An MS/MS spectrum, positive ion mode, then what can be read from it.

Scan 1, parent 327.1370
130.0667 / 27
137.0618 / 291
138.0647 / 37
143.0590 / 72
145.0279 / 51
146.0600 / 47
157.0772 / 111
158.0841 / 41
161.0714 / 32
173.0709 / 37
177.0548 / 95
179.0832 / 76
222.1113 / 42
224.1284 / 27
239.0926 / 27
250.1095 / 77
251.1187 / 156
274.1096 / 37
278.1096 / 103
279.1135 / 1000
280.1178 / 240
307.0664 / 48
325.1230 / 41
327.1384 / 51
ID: Best ion formula, uncertain: C18H19N2O4+. A better scan would help confirm this. RT = 3.6 min.
Peak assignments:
- 327.1384 = precursor
- 279.1135 = C17H15N2O2+
- 251.1187 = C16H15N2O+
- 250.1095 = C13H16NO4+
- 179.0832 = C9H11N2O2+
- 177.0548 = C10H9O3+
- 158.0841 = C7H12NO3+
- 157.0772 = C10H9N2+
- 146.0600 = C9H8NO+
- 145.0279 = C9H5O2+
- 137.0618 = C8H9O2+

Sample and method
Source given for the study: food metagenome
Mass spectrometer: maXis
Extract: ethanol
Method: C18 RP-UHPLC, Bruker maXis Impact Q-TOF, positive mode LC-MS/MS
Material: food and beverage
Title: Global Foodomics dataset 3500
